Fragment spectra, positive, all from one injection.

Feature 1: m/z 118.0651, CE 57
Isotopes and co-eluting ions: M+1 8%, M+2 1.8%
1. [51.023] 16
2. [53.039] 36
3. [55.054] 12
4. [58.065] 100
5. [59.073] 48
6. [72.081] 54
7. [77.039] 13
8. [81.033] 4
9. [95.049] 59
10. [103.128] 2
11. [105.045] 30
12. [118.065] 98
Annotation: Composition C8H8N+; not identified further. Eluted at 8.1 min.

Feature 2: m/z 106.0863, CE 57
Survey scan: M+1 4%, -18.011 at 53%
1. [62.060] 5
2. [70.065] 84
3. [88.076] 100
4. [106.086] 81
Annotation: [M+H]+ of C4H11NO2; probably Diethanolamine, OCCNCCO or a near isomer. Class: Organonitrogen compounds. (p = 0.84). Eluted at 8.2 min.
Structure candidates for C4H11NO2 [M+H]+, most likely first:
  Diethanolamine, OCCNCCO: 0.48
  not listed: 0.52
Peak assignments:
  106.086 C4H12NO2+ (precursor)
  88.076 C4H10NO+ (loss of H2O)
  70.065 C4H8N+ (loss of 2 H2O)
  62.060 C2H8NO+ (loss of C2H4O)

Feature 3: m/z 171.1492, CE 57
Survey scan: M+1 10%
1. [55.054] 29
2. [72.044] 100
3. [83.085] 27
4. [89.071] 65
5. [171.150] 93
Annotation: Ion C9H19N2O+, likely [M+H]+ of C9H18N2O; structure open. (p = 0.90). Eluted at 8.2 min.
Structure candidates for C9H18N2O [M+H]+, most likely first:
  3-Cyclohexyl-1,1-dimethylurea, CN(C)C(=O)NC1CCCCC1: 0.28
  not listed: 0.72
Peak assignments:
  171.150 C9H19N2O+ (precursor)
  89.071 C3H9N2O+ (loss of C6H10)
  83.085 C6H11+ (loss of C3H8N2O)
  72.044 C3H6NO+ (loss of C6H13N)
  55.054 C4H7+

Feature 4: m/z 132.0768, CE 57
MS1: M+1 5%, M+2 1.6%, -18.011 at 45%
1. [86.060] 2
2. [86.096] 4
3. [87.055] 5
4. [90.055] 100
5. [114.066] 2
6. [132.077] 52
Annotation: [M+H]+ of C4H9N3O2, probably Creatine, CN(CC(=O)O)C(=N)N. Class: Carboxylic acids and derivatives. (p = 0.88). Eluted at 8.2 min.
Structure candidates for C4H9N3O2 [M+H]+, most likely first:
  Creatine, CN(CC(=O)O)C(=N)N: 0.88
  not listed: 0.12
Peak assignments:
  132.077 C4H10N3O2+ (precursor)
  90.055 C3H8NO2+ (loss of CH2N2)
  87.055 C3H7N2O+ (loss of CH3NO)

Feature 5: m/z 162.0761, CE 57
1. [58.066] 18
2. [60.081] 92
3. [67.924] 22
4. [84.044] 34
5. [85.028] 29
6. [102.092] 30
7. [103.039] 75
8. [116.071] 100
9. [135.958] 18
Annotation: Tentatively Glutamic acid gamma methyl ester, COC(=O)CCC(N)C(=O)O (C6H11NO4, [M+H]+). Class: Carboxylic acids and derivatives. (p = 0.66) The spectrum may be mixed. Eluted at 8.2 min.
Structure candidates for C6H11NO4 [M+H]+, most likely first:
  Glutamic acid gamma methyl ester, COC(=O)CCC(N)C(=O)O: 0.66
  methyl glutamate, COC(=O)C(N)CCC(=O)O: 0.03
  not listed: 0.31
Peak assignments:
  116.071 C5H10NO2+ (loss of CH2O2)
  103.039 C4H7O3+ (loss of C2H5NO)
  85.028 C4H5O2+ (loss of C2H7NO2)
  84.044 C4H6NO+ (loss of C2H6O3)
  60.081 C3H10N+
  58.066 C3H8N+

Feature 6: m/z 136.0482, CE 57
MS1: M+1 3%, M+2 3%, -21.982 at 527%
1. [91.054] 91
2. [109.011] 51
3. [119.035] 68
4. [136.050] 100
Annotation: Composition C4H7N3NaO+; not identified further. This ion alone may not settle the call. Eluted at 8.2 min.

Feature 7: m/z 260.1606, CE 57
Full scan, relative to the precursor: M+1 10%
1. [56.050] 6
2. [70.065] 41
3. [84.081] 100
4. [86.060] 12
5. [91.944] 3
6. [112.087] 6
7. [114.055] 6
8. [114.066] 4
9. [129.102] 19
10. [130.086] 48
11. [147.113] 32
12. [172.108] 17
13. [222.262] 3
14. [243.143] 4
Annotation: Candidate ion formulas, none certain: C11H22N3O4+ (score 0.87, explains 90%). If right, neutral C11H21N3O4, [M+H]+. Assuming C11H22N3O4+: peaks explained: 172.108 C7H14N3O2+, 147.113 C6H15N2O2+, 130.086 C6H12NO2+, 129.102 C6H13N2O+, 114.066 C4H8N3O+, 114.055 C5H8NO2+, 112.087 C5H10N3+, 86.060 C4H8NO+, 84.081 C5H10N+, 70.065 C4H8N+, 56.050 C3H6N+. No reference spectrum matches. Eluted at 8.2 min.

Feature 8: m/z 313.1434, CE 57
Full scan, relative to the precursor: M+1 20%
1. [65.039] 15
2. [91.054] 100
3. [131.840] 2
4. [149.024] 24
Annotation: [M+H]+ of C19H20O4; probably Benzyl butyl phthalate, CCCCOC(=O)c1ccccc1C(=O)OCc1ccccc1 or a near isomer. Class: Benzene and substituted derivatives. (p = 0.85). Eluted at 8.2 min.
Structure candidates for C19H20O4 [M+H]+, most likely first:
  Benzyl butyl phthalate, CCCCOC(=O)c1ccccc1C(=O)OCc1ccccc1: 0.85
  not listed: 0.15
Peak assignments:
  149.024 C8H5O3+
  91.054 C7H7+
  65.039 C5H5+

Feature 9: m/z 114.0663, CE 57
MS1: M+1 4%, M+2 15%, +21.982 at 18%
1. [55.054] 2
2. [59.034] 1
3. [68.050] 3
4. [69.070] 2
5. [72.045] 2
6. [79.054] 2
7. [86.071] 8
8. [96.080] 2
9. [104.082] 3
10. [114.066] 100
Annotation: Tentatively Creatinine, CN1CC(=O)NC1=N or a related isomer (C4H7N3O, [M+H]+). Eluted at 8.2 min.

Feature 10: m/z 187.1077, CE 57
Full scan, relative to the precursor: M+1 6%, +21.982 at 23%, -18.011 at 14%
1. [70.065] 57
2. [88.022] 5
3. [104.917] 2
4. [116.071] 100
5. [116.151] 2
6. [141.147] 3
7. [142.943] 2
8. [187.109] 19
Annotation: [M+H]+ of C8H14N2O3; probably Alanyl-proline, CC(N)C(=O)N1CCCC1C(=O)O or a near isomer. Class: Carboxylic acids and derivatives. (p = 0.74). Eluted at 8.2 min.
Structure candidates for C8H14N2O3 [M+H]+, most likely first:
  Alanyl-proline, CC(N)C(=O)N1CCCC1C(=O)O: 0.74
  not listed: 0.26
Peak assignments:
  187.109 C8H15N2O3+ (precursor)
  116.071 C5H10NO2+ (loss of C3H5NO)
  70.065 C4H8N+

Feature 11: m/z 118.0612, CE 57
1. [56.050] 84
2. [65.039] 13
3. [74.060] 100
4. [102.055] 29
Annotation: Ion C3H8N3O2+, likely [M+H]+ of C3H7N3O2; structure open. The spectrum may be mixed. Eluted at 8.2 min.

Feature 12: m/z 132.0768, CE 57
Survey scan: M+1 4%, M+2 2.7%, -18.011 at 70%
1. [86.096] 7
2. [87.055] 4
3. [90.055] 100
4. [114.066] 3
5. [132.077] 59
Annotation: [M+H]+ of C4H9N3O2, probably Creatine, CN(CC(=O)O)C(=N)N. Class: Carboxylic acids and derivatives. (p = 0.88). Eluted at 8.2 min.
Structure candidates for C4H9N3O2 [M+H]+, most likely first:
  Creatine, CN(CC(=O)O)C(=N)N: 0.88
  not listed: 0.12
Peak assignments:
  132.077 C4H10N3O2+ (precursor)
  90.055 C3H8NO2+ (loss of CH2N2)

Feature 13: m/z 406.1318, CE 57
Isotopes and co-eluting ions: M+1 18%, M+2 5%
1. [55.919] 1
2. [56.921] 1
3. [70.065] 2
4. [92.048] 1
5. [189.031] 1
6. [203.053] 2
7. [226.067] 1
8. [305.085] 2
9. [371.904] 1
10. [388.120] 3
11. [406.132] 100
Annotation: Composition C14H25NNaO11+; not identified further. (p = 0.99). Eluted at 8.3 min.
Peak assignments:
  406.132 C14H25NNaO11+ (precursor)
  305.085 C10H18NaO9+
  203.053 C6H12NaO6+
  92.048 C4H7NNa+
  70.065 C4H8N+

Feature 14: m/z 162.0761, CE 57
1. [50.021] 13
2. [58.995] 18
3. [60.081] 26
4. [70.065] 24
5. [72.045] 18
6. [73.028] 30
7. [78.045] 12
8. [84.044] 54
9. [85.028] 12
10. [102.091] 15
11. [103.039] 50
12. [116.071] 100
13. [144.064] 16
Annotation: Ion C6H12NO4+, likely [M+H]+ of C6H11NO4; structure open. (p = 0.89) The spectrum may be mixed. Eluted at 8.3 min.
Peak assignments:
  116.071 C5H10NO2+ (loss of CH2O2)
  103.039 C4H7O3+ (loss of C2H5NO)
  85.028 C4H5O2+ (loss of C2H7NO2)
  84.044 C4H6NO+ (loss of C2H6O3)
  73.028 C3H5O2+ (loss of C3H7NO2)
  72.045 C3H6NO+ (loss of C3H6O3)
  70.065 C4H8N+ (loss of C2H4O4)
  60.081 C3H10N+

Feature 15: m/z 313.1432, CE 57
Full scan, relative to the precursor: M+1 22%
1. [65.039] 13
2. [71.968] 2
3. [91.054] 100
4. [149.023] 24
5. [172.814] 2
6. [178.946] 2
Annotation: [M+H]+ of C19H20O4; probably Benzyl butyl phthalate, CCCCOC(=O)c1ccccc1C(=O)OCc1ccccc1 or a near isomer. Class: Benzene and substituted derivatives. (p = 0.85). Eluted at 8.3 min.
Structure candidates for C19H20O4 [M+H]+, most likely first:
  Benzyl butyl phthalate, CCCCOC(=O)c1ccccc1C(=O)OCc1ccccc1: 0.85
  not listed: 0.15
Peak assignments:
  149.023 C8H5O3+
  91.054 C7H7+
  65.039 C5H5+

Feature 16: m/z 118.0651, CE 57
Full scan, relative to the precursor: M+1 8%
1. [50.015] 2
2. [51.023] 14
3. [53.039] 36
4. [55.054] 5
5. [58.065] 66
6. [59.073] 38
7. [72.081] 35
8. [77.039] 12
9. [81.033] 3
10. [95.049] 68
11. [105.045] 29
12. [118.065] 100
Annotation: Composition C8H8N+; not identified further. Eluted at 8.3 min.

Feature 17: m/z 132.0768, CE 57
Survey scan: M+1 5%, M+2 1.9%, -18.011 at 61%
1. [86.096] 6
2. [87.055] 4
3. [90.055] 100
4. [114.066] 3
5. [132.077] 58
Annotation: [M+H]+ of C4H9N3O2, probably Creatine, CN(CC(=O)O)C(=N)N. Class: Carboxylic acids and derivatives. (p = 0.88). Eluted at 8.3 min.
Structure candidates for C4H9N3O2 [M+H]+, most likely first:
  Creatine, CN(CC(=O)O)C(=N)N: 0.88
  not listed: 0.12
Peak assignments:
  132.077 C4H10N3O2+ (precursor)
  90.055 C3H8NO2+ (loss of CH2N2)

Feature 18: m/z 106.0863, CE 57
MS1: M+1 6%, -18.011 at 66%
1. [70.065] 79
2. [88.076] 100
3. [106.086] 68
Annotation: [M+H]+ of C4H11NO2; probably Diethanolamine, OCCNCCO or a near isomer. Class: Organonitrogen compounds. (p = 0.84). Eluted at 8.3 min.
Structure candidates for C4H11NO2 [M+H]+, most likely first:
  Diethanolamine, OCCNCCO: 0.48
  not listed: 0.52
Peak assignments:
  106.086 C4H12NO2+ (precursor)
  88.076 C4H10NO+ (loss of H2O)
  70.065 C4H8N+ (loss of 2 H2O)

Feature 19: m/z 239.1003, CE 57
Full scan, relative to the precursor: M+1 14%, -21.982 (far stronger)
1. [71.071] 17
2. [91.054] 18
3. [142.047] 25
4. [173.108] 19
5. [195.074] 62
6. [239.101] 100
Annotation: Ion C9H16N2NaO4+, likely [M+Na]+ of C9H16N2O4; structure open. Class: Carboxylic acids and derivatives. A better scan would help confirm this. (p = 0.92). Eluted at 8.3 min.
Structure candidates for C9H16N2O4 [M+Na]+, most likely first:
  H-thr-pro-oh, CC(O)C(N)C(=O)N1CCCC1C(=O)O: 0.40
  prolylthreonine, CC(O)C(NC(=O)C1CCCN1)C(=O)O: 0.06
  not listed: 0.54
Peak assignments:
  239.101 C9H16N2NaO4+ (precursor)
  195.074 C7H12N2NaO3+ (loss of C2H4O)
  142.047 C4H9NNaO3+ (loss of C5H7NO)
  91.054 C7H7+

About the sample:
Organism or sample type: Homo sapiens
Mass spectrometer: Thermo Q Exactive HF hybrid Orbitrap
This injection: treatment: mock infection (DMEM only); material: A549 cells; strain: A549; time: 4 days; genotype: Human
Data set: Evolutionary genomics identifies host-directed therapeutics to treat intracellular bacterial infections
